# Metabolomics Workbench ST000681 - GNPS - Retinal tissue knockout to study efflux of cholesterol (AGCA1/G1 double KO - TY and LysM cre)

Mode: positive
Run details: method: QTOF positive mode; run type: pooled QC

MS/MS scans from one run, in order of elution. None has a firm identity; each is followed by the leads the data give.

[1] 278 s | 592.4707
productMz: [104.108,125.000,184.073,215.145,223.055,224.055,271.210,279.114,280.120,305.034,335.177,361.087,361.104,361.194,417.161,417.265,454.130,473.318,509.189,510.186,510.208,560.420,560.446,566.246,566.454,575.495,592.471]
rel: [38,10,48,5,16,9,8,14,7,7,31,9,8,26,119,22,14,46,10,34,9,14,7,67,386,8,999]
Ion formula probably C32H67NO6P+.
Peak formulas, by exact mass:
- m/z 592.471 C32H67NO6P+ (precursor)
- m/z 566.454 C30H65NO6P+
- m/z 184.073 C5H15NO4P+
- m/z 104.108 C5H14NO+

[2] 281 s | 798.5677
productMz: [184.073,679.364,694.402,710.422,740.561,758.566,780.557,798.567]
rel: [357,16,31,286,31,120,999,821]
Probably PC 36:4;O, C44H80NO9P, as [M+H]+.
Peak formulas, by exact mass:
- m/z 798.567 C44H81NO9P+ (precursor)
- m/z 780.557 C44H79NO8P+
- m/z 184.073 C5H15NO4P+

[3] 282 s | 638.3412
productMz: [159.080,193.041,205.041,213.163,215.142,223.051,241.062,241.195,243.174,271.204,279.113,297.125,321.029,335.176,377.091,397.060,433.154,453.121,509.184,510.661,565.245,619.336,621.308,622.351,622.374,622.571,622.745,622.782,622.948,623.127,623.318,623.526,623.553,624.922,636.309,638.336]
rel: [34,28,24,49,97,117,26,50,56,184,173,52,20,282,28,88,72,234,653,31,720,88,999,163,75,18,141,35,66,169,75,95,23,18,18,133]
Ion formula probably C33H54NO7P2+.
Possible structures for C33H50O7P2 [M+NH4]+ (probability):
- 39% CC(C)(C)c1ccc(OP2OCC3(CO2)COP(=O)(Oc2ccc(C(C)(C)C)cc2C(C)(C)C)OC3)c(C(C)(C)C)c1
- 61% something else
Peak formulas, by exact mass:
- m/z 638.336 C33H54NO7P2+ (precursor)
- m/z 621.308 C33H51O7P2+
- m/z 565.245 C29H43O7P2+
- m/z 509.184 C25H35O7P2+
- m/z 453.121 C21H27O7P2+
- m/z 433.154 C19H31O7P2+
- m/z 397.060 C17H19O7P2+
- m/z 271.204 C19H27O+
- m/z 243.174 C17H23O+
- m/z 241.195 C18H25+
- m/z 215.142 C15H19O+
- m/z 213.163 C16H21+

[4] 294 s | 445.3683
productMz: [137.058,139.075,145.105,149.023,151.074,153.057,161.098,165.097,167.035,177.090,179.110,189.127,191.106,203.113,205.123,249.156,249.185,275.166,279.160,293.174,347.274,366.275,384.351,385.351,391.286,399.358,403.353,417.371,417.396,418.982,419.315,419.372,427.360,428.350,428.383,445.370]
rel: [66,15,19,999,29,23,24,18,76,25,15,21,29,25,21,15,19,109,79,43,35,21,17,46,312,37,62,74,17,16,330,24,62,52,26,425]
Ion formula probably C29H49O3+.
Peak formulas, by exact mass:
- m/z 445.370 C29H49O3+ (precursor)
- m/z 417.371 C28H49O2+
- m/z 275.166 C17H23O3+
- m/z 149.023 C8H5O3+
- m/z 137.058 C8H9O2+

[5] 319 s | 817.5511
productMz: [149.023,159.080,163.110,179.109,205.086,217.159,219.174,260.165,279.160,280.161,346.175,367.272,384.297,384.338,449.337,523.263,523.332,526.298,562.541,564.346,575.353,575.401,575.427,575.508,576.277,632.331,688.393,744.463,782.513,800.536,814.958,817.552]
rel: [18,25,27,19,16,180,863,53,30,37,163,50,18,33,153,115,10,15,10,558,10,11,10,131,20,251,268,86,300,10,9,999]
C48H73N4O7+; most likely C48H69N3O7 as [M+NH4]+. No structure assigned. Likely class: Benzene and substituted derivatives.
Possible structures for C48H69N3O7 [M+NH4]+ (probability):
- 12% CC(C)(C)c1cc(Cn2c(=O)n(Cc3cc(C(C)(C)C)c(O)c(C(C)(C)C)c3)c(=O)n(C(O)c3cc(C(C)(C)C)c(O)c(C(C)(C)C)c3)c2=O)cc(C(C)(C)C)c1O (in silico)
- 4% CC(C)(C)c1cc(Cn2c(=O)n(Cc3cc(C(C)(C)C)c(O)c(C(C)(C)C)c3)c(=O)n(Cc3cc(C(C)(C)C)c(O)c(C(C)(C)CO)c3)c2=O)cc(C(C)(C)C)c1O (in silico)
- 84% something else
Peak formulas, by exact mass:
- m/z 817.552 C48H73N4O7+ (precursor)
- m/z 782.513 C48H68N3O6+
- m/z 744.463 C44H62N3O7+
- m/z 688.393 C40H54N3O7+
- m/z 632.331 C36H46N3O7+
- m/z 564.346 C33H46N3O5+
- m/z 346.175 C18H24N3O4+
- m/z 260.165 C16H22NO2+
- m/z 219.174 C15H23O+
- m/z 217.159 C15H21O+

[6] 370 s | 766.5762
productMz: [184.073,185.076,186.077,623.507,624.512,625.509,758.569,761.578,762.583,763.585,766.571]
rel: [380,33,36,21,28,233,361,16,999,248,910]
Ion formula probably C44H81NO7P+. Much of the strong signal is not assigned to this ion.

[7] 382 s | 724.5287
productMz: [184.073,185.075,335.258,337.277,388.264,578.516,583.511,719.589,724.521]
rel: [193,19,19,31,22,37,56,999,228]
Ion formula probably C41H75NO7P+. Much of the strong signal is not assigned to this ion.

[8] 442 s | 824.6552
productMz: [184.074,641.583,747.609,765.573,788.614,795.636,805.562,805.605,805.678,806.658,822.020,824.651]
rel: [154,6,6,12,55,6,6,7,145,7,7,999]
C48H91NO7P+; most likely C48H90NO7P as [M+H]+. No structure assigned.
